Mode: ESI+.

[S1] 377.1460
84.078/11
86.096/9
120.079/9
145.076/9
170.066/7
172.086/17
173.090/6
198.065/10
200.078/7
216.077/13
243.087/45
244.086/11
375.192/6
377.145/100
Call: Likely Riboflavin, Cc1cc2nc3c(=O)[nH]c(=O)nc-3n(CC(O)C(O)C(O)CO)c2cc1C (C17H20N4O6, [M+H]+). Likely class: Pteridines and derivatives. Estimated probability 0.80. It comes off at 2.4 min.
Peak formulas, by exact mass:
  86.096 = C5H12N+
  120.079 = C8H10N+
  145.076 = C9H9N2+
  172.086 = C10H10N3+
  198.065 = C11H8N3O+
  244.086 = C16H10N3+
  377.145 = precursor
Chance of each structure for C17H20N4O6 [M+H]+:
  Riboflavin, Cc1cc2nc3c(=O)[nH]c(=O)nc-3n(CC(O)C(O)C(O)CO)c2cc1C, p=80%
  Cc1cc2nc3[nH]c(=O)n(CC(O)C(O)C(O)CO)c(=O)c3nc2cc1C, p=6%
  Cc1cc2nc(-c3nnco3)c(=O)n(CC(O)C(O)C(O)CO)c2cc1C, p=5%
  other, p=9%

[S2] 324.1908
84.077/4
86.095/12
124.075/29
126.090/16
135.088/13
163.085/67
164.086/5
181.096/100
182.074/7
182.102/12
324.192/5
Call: Likely formula C16H25N3O4 ([M+H]+, ion C16H26N3O4+). This scan alone may not settle the call. Estimated probability 0.73. It comes off at 2.4 min.
Peak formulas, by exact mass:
  86.095 = C5H12N+
  124.075 = C7H10NO+
  126.090 = C7H12NO+
  163.085 = C9H11N2O+
  181.096 = C9H13N2O2+
  324.192 = precursor

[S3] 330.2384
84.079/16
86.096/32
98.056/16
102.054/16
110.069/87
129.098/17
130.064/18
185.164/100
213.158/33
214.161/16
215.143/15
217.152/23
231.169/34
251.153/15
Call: Composition C16H32N3O4+; not identified further. This scan alone may not settle the call. It comes off at 2.4 min.

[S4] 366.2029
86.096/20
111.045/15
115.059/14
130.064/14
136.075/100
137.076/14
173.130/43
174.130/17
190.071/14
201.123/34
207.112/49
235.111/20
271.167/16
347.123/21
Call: Tentative composition C18H28N3O5+. This scan alone may not settle the call. Estimated probability 0.66. It comes off at 2.4 min.
Peak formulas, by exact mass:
  86.096 = C5H12N+
  111.045 = C6H7O2+
  130.064 = C9H8N+
  136.075 = C8H10NO+
  173.130 = C13H17+
  190.071 = C7H12NO5+
  201.123 = C9H17N2O3+
  207.112 = C11H15N2O2+
  235.111 = C17H15O+
Chance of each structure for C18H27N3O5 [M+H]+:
  Ser-Ile-Phe, CCC(C)C(NC(=O)C(N)CO)C(=O)NC(Cc1ccccc1)C(=O)O, p=6%
  Ser-Leu-Phe, CC(C)CC(NC(=O)C(N)CO)C(=O)NC(Cc1ccccc1)C(=O)O, p=5%
  Leu-Ser-Phe, CC(C)CC(N)C(=O)NC(CO)C(=O)NC(Cc1ccccc1)C(=O)O, p=5%
  Phe-Ser-Ile, CCC(C)C(NC(=O)C(CO)NC(=O)C(N)Cc1ccccc1)C(=O)O, p=4%
  other, p=80%

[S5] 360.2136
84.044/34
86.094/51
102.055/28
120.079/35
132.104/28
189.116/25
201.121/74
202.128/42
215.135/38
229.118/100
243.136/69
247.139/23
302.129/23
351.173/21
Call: Likely formula C16H29N3O6 ([M+H]+, ion C16H30N3O6+). This scan alone may not settle the call. Estimated probability 0.76. It comes off at 2.4 min.
Peak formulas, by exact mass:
  84.044 = C4H6NO+
  86.094 = C5H12N+
  102.055 = C4H8NO2+
  120.079 = C8H10N+
  201.121 = C9H17N2O3+
  229.118 = C10H17N2O4+
Chance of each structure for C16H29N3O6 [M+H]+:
  Asp-Leu-Ile, CCC(C)C(NC(=O)C(CC(C)C)NC(=O)C(N)CC(=O)O)C(=O)O, p=5%
  Asp-Ile-Ile, CCC(C)C(NC(=O)C(NC(=O)C(N)CC(=O)O)C(C)CC)C(=O)O, p=5%
  Asp-Leu-Leu, CC(C)CC(NC(=O)C(CC(C)C)NC(=O)C(N)CC(=O)O)C(=O)O, p=4%
  Asp-Ile-Leu, CCC(C)C(NC(=O)C(N)CC(=O)O)C(=O)NC(CC(C)C)C(=O)O, p=3%
  other, p=83%

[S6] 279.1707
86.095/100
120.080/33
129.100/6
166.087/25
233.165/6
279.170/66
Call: [M+H]+ of C15H22N2O3; a weak lead is H-Leu-Phe-OH, CC(C)CC(N)C(=O)NC(Cc1ccccc1)C(=O)O or something close to it. Likely class: Carboxylic acids and derivatives. Estimated probability 0.51. It comes off at 2.4 min.
Peak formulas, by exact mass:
  86.095 = C5H12N+
  120.080 = C8H10N+
  129.100 = C6H13N2O+
  233.165 = C14H21N2O+
  279.170 = precursor
Chance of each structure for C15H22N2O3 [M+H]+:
  H-Leu-Phe-OH, CC(C)CC(N)C(=O)NC(Cc1ccccc1)C(=O)O, p=51%
  H-Ile-Phe, CCC(C)C(N)C(=O)NC(Cc1ccccc1)C(=O)O, p=6%
  other, p=43%

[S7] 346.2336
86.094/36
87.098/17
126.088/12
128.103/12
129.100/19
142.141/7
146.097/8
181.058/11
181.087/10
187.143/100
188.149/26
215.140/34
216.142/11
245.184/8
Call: Tentative composition C16H32N3O5+. This scan alone may not settle the call. It comes off at 2.4 min.

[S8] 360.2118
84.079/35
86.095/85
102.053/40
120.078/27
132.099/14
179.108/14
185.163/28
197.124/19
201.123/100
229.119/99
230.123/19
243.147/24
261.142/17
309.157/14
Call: Likely formula C16H29N3O6 ([M+H]+, ion C16H30N3O6+). This scan alone may not settle the call. Estimated probability 0.83. It comes off at 2.4 min.
Peak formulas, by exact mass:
  84.079 = C5H10N+
  86.095 = C5H12N+
  185.163 = C10H21N2O+
  201.123 = C9H17N2O3+
  243.147 = C15H19N2O+
  261.142 = C11H21N2O5+
Chance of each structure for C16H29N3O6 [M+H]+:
  Asp-Leu-Ile, CCC(C)C(NC(=O)C(CC(C)C)NC(=O)C(N)CC(=O)O)C(=O)O, p=6%
  Asp-Ile-Ile, CCC(C)C(NC(=O)C(NC(=O)C(N)CC(=O)O)C(C)CC)C(=O)O, p=6%
  Asp-Leu-Leu, CC(C)CC(NC(=O)C(CC(C)C)NC(=O)C(N)CC(=O)O)C(=O)O, p=4%
  Asp-Ile-Leu, CCC(C)C(NC(=O)C(N)CC(=O)O)C(=O)NC(CC(C)C)C(=O)O, p=3%
  other, p=81%

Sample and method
Organism or sample type: Homo sapiens
Acquired on: maXis
Method: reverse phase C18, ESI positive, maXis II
Material: feces
Extract: methanol-water (1:1)
Clinical group: healthy
Title: twin study
Keywords: fecal, NAFLD, twins
